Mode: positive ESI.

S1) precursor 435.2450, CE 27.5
• 74.0608,100% C3H8NO+
• 187.1442,91% C9H19N2O2+
• 86.0971,88% C5H12N+
• 221.1133,54% C8H17N2O5+
• 215.1393,40% C10H19N2O3+
• 203.1030,34% C8H15N2O4+
• 101.0716,28% C4H9N2O+
• 84.0450,27% C4H6NO+
• 120.0658,25% C4H10NO3+
• 56.0504,24% C3H6N+
• 72.0817,19% C4H10N+
• 185.0925,18% C8H13N2O3+
• 102.0554,13% C4H8NO2+
• 417.2336,13%
• 142.1230,13% C8H16NO+
• 316.1866,11% C14H26N3O5+ loss of C4H9NO3
• 58.0660,11% C3H8N+
• 143.1181,10% C7H15N2O+
• 70.0659,10% C4H8N+
• 60.0453,8% C2H6NO+
• 85.0290,7% C4H5O2+
• 86.0607,7% C4H8NO+
ID: C18H35N4O8+; most likely C18H34N4O8 as [M+H]+. No structure assigned. Likely class: Polypeptides.
Ranked candidates for C18H34N4O8 [M+H]+: CCC(C)C(NC(=O)C(NC(=O)C(NC(=O)C(N)C(C)O)C(C)O)C(C)O)C(=O)O (in silico), p=5%; CCC(C)C(NC(=O)C(N)C(C)O)C(=O)NC(C(=O)NC(C(=O)O)C(C)O)C(C)O (in silico), p=5%; something else, p=90%

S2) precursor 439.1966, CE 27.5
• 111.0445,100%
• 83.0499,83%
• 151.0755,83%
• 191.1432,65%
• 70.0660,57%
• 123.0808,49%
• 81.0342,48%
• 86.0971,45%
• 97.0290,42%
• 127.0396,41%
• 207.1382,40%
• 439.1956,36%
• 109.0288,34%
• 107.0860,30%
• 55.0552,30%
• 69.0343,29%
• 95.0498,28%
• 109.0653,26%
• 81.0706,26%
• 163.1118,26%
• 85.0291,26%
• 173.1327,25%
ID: Small ions: 173.1327 C13H17+, 163.1118 C11H15O+, 151.0755 C9H11O2+, 127.0396 C6H7O3+, 123.0808 C8H11O+, 111.0445 C6H7O2+, 109.0653 C7H9O+, 109.0288 C6H5O2+, 107.0860 C8H11+, 97.0290 C5H5O2+, 95.0498 C6H7O+.

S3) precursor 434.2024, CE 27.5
• 85.0291,100% C4H5O2+
• 71.0499,81% C4H7O+
• 129.0548,45% C6H9O3+
• 147.0652,26% C6H11O4+
• 91.0548,24% C7H7+
• 57.0344,11% C3H5O+
• 83.0499,8% C5H7O+
• 97.0290,7% C5H5O2+
• 164.0918,7% C6H14NO4+
• 111.0445,5% C6H7O2+
• 70.0660,5%
• 75.0448,5% C3H7O2+
• 127.0395,5% C6H7O3+
• 145.0495,4% C6H9O4+
• 86.0971,4%
• 84.0815,3%
• 120.0810,2%
• 72.0815,2%
• 133.0646,2%
• 73.0295,2%
• 105.0700,2%
• 175.0755,2%
ID: [M+NH4]+ of C19H28O10; a weak lead is CC1OC(OC2C(OCc3ccccc3)OC(CO)C(O)C2O)C(O)C(O)C1O or something close to it.
Ranked candidates for C19H28O10 [M+NH4]+: hydrangeifolin I, CC1OC(OCC2OC(OCc3ccccc3)C(O)C(O)C2O)C(O)C(O)C1O, p=15%; CC1OC(OC2C(OCc3ccccc3)OC(CO)C(O)C2O)C(O)C(O)C1O, p=12%; something else, p=73%

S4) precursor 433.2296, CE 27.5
• 86.0971,100% C5H12N+
• 72.0816,84% C4H10N+
• 268.1656,16% C13H22N3O3+ loss of C5H11NO5
• 261.1445,15% C11H21N2O5+ loss of C7H12N2O3
• 159.1129,14% C7H15N2O2+
• 247.1291,14% C10H19N2O5+ loss of C8H14N2O3
• 148.0606,12% C5H10NO4+
• 187.1080,9% C8H15N2O3+
• 106.0656,9% C7H8N+
• 74.0608,7% C3H8NO+
• 102.0555,7% C4H8NO2+
• 70.0660,7% C4H8N+
• 55.0551,7% C4H7+
• 69.0708,6% C5H9+
• 187.1443,6% C9H19N2O2+
• 173.0924,6% C7H13N2O3+
• 107.0689,5%
• 100.0762,5% C5H10NO+
• 84.0814,5% C5H10N+
• 145.0970,4% C6H13N2O2+
• 84.0452,4%
• 155.0818,4%
ID: Ion formula probably C18H33N4O8+. This spectrum alone may not be enough to confirm it.

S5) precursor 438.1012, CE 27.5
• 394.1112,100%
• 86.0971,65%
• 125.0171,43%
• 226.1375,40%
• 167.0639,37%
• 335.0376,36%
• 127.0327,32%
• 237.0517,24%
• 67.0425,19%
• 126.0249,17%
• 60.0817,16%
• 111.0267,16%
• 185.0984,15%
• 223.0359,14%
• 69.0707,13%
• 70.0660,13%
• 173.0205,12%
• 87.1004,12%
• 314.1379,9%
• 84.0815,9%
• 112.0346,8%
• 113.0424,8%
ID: Losses from the precursor: CO2 to 394.1112.

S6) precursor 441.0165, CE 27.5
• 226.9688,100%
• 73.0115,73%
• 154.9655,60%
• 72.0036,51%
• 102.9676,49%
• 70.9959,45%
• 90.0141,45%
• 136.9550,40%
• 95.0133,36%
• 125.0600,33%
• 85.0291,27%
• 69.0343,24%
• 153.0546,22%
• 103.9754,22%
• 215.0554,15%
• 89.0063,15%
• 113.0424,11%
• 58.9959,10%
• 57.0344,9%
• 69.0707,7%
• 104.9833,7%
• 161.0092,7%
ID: Small ions: 153.0546 C8H9O3+, 125.0600 C7H9O2+, 95.0133 C5H3O2+.

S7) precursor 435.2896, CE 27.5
• 109.0653,100% C7H9O+
• 435.2893,17% precursor
• 81.0706,12% C6H9+
• 105.0704,11% C8H9+
• 98.9848,9%
• 93.0706,9% C7H9+
• 95.0863,9% C7H11+
• 337.2733,9%
• 119.0858,8% C9H11+
• 151.0753,8% C9H11O2+
• 79.0549,7% C6H7+
• 91.0550,7% C7H7+
• 67.0551,7% C5H7+
• 157.1014,7% C12H13+
• 183.1176,6% C14H15+
• 123.0807,6% C8H11O+
• 143.0857,6% C11H11+
• 145.1010,6% C11H13+
• 221.1540,5% C14H21O2+
• 133.1013,5% C10H13+
• 107.0861,5% C8H11+
• 135.0808,5% C9H11O+
ID: Ion formula probably C29H39O3+.

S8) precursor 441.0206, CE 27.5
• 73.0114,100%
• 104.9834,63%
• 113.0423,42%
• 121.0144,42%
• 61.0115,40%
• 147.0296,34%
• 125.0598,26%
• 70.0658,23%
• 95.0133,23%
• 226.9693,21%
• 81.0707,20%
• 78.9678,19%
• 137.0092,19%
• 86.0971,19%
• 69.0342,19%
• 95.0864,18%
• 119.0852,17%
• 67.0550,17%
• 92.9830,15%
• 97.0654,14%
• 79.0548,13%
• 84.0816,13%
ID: Small ions: 125.0598 C7H9O2+, 95.0133 C5H3O2+, 79.0548 C6H7+.

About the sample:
Organism listed for the study: Allium macrostemon
Acquired on: Q Exactive
Title: Reference metabolome of Allium macrostemon, several tissues, redundant spectra removed
